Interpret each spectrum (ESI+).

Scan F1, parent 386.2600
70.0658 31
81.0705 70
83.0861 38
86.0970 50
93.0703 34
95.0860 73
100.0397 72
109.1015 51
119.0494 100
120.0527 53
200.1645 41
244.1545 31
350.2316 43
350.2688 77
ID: Fragments with one fitting formula: 109.1015 C8H13+, 100.0397 C4H6NO2+, 95.0860 C7H11+, 93.0703 C7H9+, 86.0970 C5H12N+, 83.0861 C6H11+, 81.0705 C6H9+. Eluted at 622 s.

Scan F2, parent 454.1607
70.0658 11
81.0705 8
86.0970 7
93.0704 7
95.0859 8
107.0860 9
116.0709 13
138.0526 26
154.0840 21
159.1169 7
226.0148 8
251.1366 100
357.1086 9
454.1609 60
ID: C18H29N3NaO7S+; most likely C18H29N3O7S as [M+Na]+. No structure assigned. This scan alone may not settle the call. Eluted at 630 s.
Assigned peaks: 454.1609 = C18H29N3NaO7S+ precursor; 357.1086 = C13H22N2NaO6S+ (C5H7NO lost); 251.1366 = C11H20N2NaO3+; 226.0148 = C7H9NNaO4S+; 159.1169 = C12H15+; 154.0840 = C6H13NNaO2+; 138.0526 = C5H9NNaO2+; 116.0709 = C5H10NO2+; 107.0860 = C8H11+; 95.0859 = C7H11+; 93.0704 = C7H9+; 86.0970 = C5H12N+; 81.0705 = C6H9+; 70.0658 = C4H8N+

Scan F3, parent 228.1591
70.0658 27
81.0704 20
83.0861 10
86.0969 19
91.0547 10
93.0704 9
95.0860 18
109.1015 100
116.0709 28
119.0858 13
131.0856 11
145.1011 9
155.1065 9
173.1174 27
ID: Best ion formula, uncertain: C12H22NO3+. Eluted at 629 s.
Assigned peaks: 173.1174 = C9H17O3+ (C3H5N lost); 155.1065 = C9H15O2+ (C3H7NO lost); 145.1011 = C11H13+ (CH9NO3 lost); 131.0856 = C10H11+ (C2H11NO3 lost); 119.0858 = C9H11+; 116.0709 = C5H10NO2+; 109.1015 = C8H13+; 95.0860 = C7H11+; 93.0704 = C7H9+; 91.0547 = C7H7+; 86.0969 = C5H12N+; 83.0861 = C6H11+; 81.0704 = C6H9+; 70.0658 = C4H8N+

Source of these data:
Organism or sample type: Streptomyces clavuligerus
Run details: strain: ATCC 27064
Project: Streptomyces clavuligerus Lab
